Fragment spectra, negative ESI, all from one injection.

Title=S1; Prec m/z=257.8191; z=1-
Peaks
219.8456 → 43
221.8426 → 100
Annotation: Reads as inorganic or metal-containing ion. tR 2658 s.

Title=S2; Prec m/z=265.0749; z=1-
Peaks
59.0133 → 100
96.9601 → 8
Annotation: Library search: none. Formula candidates: C10H17O6S- 0.74; C13H14ClN2O2- 0.17. If right, neutral C10H18O6S, [M-H]-. Assuming C10H17O6S-: fragment formulas: 96.9601 HO4S-, 59.0133 C2H3O2-. tR 2662 s.

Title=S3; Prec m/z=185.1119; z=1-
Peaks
52.9647 → 1
57.9752 → 17 = CNS-
65.9709 → 1
97.0658 → 2
101.9882 → 1
120.1258 → 1
139.8728 → 3
140.0541 → 11 = C7H10NS- (C2H7N lost)
141.0922 → 10
141.1284 → 2
166.9835 → 2
185.1118 → 100 = precursor
Annotation: Tentatively 3-cyclohexyl-1,1-dimethylthiourea, CN(C)C(=S)NC1CCCCC1 (C9H18N2S, [M-H]-). tR 2663 s.
Chance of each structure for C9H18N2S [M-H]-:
  3-cyclohexyl-1,1-dimethylthiourea, CN(C)C(=S)NC1CCCCC1 (0.66)
  none of these (0.34)

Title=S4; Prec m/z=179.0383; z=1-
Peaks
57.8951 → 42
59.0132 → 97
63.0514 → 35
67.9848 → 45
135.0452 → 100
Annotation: Best ion formula, uncertain: C6H11O4S-. tR 2664 s.

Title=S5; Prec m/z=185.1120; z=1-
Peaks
57.9751 → 15 = CNS-
67.9875 → 1
77.0137 → 1
80.0010 → 2
97.0663 → 2
108.0217 → 3
123.0814 → 2
140.0541 → 16 = C7H10NS- (C2H7N lost)
141.0921 → 9
141.1285 → 2
166.9839 → 2
185.1118 → 100 = precursor
Annotation: Tentatively 3-cyclohexyl-1,1-dimethylthiourea, CN(C)C(=S)NC1CCCCC1 (C9H18N2S, [M-H]-). tR 2670 s.
Chance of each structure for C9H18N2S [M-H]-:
  3-cyclohexyl-1,1-dimethylthiourea, CN(C)C(=S)NC1CCCCC1 (0.67)
  none of these (0.33)

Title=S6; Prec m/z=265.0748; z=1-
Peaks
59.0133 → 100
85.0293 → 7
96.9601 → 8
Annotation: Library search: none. Formula candidates: C10H17O6S- 0.54; C13H14ClN2O2- 0.10. If right, neutral C10H18O6S, [M-H]-. Assuming C10H17O6S-: fragment formulas: 96.9601 HO4S-, 85.0293 C4H5O2-, 59.0133 C2H3O2-. tR 2677 s.

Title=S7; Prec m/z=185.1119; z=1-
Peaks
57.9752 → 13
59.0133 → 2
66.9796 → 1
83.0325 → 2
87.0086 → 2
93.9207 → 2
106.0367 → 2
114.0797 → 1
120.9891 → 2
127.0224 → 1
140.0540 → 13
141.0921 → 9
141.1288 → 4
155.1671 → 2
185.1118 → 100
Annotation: Tentatively 3-cyclohexyl-1,1-dimethylthiourea, CN(C)C(=S)NC1CCCCC1 (C9H18N2S, [M-H]-). tR 2678 s.

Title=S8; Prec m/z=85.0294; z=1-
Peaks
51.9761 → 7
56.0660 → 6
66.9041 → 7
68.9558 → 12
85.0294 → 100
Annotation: Best ion formula, uncertain: C4H5O2-. tR 2683 s.

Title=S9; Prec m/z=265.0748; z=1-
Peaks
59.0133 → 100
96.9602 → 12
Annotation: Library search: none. Formula candidates: C10H17O6S- 0.78. If right, neutral C10H18O6S, [M-H]-. Assuming C10H17O6S-: main product ions: 96.9602 HO4S-, 59.0133 C2H3O2-. tR 2684 s.

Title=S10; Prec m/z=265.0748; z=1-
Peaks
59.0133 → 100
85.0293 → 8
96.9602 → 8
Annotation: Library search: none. Formula candidates: C10H17O6S- 0.81. If right, neutral C10H18O6S, [M-H]-. Assuming C10H17O6S-: fragments: 96.9602 HO4S-, 85.0293 C4H5O2-, 59.0133 C2H3O2-. tR 2692 s.

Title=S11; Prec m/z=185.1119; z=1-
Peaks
57.9751 → 17 = CNS-
62.0807 → 1
82.9275 → 2
87.0050 → 2
98.0691 → 2
101.9361 → 2
108.0218 → 7
140.0540 → 13 = C7H10NS- (C2H7N lost)
141.0922 → 8
141.1289 → 3
155.1910 → 2
185.1119 → 100 = precursor
Annotation: Tentatively 3-cyclohexyl-1,1-dimethylthiourea, CN(C)C(=S)NC1CCCCC1 (C9H18N2S, [M-H]-). tR 2693 s.
Chance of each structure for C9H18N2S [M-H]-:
  3-cyclohexyl-1,1-dimethylthiourea, CN(C)C(=S)NC1CCCCC1 (0.66)
  none of these (0.34)

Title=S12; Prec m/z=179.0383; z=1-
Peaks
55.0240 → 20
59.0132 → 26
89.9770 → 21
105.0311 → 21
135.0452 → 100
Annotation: Best ion formula, uncertain: C6H11O4S-. A better scan would help confirm this. tR 2696 s.

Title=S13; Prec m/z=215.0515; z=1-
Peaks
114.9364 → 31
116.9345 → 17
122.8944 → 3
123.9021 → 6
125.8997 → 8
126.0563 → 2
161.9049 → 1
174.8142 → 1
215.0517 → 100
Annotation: Reads as inorganic or metal-containing ion. The spectrum may be mixed. tR 2700 s.

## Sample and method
Source: Mus musculus
Acquired on: Thermo Exactive Plus Orbitrap
Preparation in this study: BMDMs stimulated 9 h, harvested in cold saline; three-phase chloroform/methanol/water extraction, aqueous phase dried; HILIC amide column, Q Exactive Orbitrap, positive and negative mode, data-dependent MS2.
Run details: method: HILIC, negative mode; time: 9 h; genotype: wild type; treatment: LPS; material: bone marrow-derived macrophages
Dataset: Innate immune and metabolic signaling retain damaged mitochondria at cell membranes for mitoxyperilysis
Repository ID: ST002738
